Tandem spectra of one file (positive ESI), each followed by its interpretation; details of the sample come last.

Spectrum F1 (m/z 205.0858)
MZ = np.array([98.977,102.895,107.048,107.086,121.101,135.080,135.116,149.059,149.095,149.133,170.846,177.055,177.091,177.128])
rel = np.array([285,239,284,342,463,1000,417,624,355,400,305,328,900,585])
ann = ["","","C7H7O+","C8H11+","C9H13+","C9H11O+","","C9H9O2+","C10H13O+","","","C10H9O3+","C11H13O2+",""]
Call: Ion formula probably C12H13O3+. Confidence 0.71. It comes off at 894 s.

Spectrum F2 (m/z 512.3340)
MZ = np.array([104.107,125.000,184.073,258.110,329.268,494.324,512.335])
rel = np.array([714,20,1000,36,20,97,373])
ann = ["C5H14NO+","","C5H15NO4P+","","","C24H49NO7P+","C24H51NO8P+ precursor"]
Call: Tentatively the lipid LPC 16:0;O (C24H50NO8P, [M+H]+). Confidence 0.99. It comes off at 894 s.

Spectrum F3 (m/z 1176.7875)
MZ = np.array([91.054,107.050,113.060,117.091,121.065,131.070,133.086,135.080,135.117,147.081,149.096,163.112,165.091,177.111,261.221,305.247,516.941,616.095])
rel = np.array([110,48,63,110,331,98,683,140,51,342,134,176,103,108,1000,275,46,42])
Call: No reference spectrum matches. Formula: undetermined. Small ions: 135.117 C10H15+, 91.054 C7H7+. It comes off at 900 s.

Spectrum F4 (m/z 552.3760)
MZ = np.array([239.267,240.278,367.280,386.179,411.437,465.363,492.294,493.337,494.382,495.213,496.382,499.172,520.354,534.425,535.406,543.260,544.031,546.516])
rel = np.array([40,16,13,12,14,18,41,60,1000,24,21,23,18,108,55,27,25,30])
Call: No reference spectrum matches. Ranked ion formulas (unconfirmed): C27H54NO10+ 0.08. It comes off at 908 s.

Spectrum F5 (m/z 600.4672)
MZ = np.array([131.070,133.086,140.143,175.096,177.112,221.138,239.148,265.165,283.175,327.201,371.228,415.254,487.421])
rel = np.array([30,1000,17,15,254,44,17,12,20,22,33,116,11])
ann = ["","C6H13O3+","","","C8H17O4+","C10H21O5+","","","","","","C18H39O10+",""]
Call: Likely Polidocanol, CCCCCCCCCCCCOCCOCCOCCOCCOCCOCCOCCOCCOCCO or a close isomer (C30H62O10, [M+NH4]+). Confidence 0.76. It comes off at 910 s.
Possible structures for C30H62O10 [M+NH4]+ (probability): Polidocanol, CCCCCCCCCCCCOCCOCCOCCOCCOCCOCCOCCOCCOCCO 76%; something else 24%

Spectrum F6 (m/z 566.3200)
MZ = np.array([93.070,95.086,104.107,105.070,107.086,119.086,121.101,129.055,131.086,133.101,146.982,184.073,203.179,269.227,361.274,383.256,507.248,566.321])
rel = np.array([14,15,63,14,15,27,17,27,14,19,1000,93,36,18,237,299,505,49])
ann = ["","","C5H14NO+","","","","","","","","C2H5NaO4P+","","","","","","C25H41NaO7P+","C28H50NNaO7P+ precursor"]
Call: Likely the lipid LPC 20:4 (C28H50NO7P, [M+Na]+). Confidence 0.89. It comes off at 912 s.

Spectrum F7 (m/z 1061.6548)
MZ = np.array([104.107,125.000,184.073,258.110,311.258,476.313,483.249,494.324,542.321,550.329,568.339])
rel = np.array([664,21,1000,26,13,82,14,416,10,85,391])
ann = ["C5H14NO+","","","","","","","","","",""]
Call: Likely the lipid LPC 18:2 (C26H50NO7P, [2M+Na]+). Another ion of the same compound would help confirm this. Confidence 0.75. It comes off at 926 s.

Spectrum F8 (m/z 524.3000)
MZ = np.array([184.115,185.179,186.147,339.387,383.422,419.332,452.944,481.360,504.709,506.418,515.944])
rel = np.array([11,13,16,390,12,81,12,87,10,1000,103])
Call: Composition C24H47NO9P+; not identified further. A better scan would help confirm this. Some main peaks are unassigned, so the spectrum may be mixed. It comes off at 940 s.

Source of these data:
Species: Mus musculus; MERS coronavirus
MS platform: LTQ Orbitrap Velos
Strain: C57BL/6J-hDPP4
Treatment: icMERS-CoV MA1 infection, 5x10^6 pfu
Dose: 5x10^6 pfu
Time: day 7
Material: lung
Method: lipidomics LC-MS/MS positive mode, LTQ Orbitrap Velos, HSS T3
Project: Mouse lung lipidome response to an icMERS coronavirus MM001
